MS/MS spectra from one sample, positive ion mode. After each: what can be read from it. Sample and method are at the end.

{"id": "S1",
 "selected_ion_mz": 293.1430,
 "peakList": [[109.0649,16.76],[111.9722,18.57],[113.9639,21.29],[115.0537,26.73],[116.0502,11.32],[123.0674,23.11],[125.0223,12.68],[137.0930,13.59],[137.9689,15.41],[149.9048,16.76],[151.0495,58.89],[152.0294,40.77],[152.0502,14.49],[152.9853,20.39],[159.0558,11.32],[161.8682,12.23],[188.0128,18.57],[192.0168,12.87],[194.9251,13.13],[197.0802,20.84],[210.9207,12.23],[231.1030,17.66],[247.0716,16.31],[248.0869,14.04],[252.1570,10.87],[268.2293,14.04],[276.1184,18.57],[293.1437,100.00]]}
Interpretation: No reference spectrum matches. Formula: undetermined. Precursor loses NH3 to 276.1184, C2H7N to 248.0869. Fragments with one fitting formula: 116.0502 C8H6N+. It comes off at 261 s. CE 15.

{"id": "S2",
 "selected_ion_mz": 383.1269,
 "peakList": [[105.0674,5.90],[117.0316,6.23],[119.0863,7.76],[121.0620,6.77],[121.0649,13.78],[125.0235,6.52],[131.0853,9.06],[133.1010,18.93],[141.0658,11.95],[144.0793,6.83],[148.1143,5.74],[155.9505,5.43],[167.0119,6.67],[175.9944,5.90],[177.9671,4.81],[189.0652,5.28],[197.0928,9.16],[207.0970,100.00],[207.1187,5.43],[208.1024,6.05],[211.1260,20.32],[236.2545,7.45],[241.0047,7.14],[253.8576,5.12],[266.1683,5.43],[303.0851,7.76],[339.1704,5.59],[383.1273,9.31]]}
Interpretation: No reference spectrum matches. Formula: undetermined. Precursor loses C6H8O6 to 207.0970. Fragments with one fitting formula: 119.0863 C9H11+. It comes off at 179 s. CE 15.

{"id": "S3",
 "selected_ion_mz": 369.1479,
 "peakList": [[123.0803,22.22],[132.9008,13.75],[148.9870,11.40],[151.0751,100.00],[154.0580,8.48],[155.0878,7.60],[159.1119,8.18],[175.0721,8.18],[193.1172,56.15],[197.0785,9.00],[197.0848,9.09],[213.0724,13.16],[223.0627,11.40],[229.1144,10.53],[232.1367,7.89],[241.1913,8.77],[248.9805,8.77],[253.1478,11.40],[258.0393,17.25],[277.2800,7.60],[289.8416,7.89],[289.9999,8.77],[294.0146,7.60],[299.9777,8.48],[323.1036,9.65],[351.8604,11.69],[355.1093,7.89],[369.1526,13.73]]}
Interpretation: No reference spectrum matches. Formula candidates: C17H25N2O5S+, score 0.12. Precursor loses C6H8O6 to 193.1172. It comes off at 256 s. CE 15.

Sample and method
MS platform: Waters SYNAPT G2-S
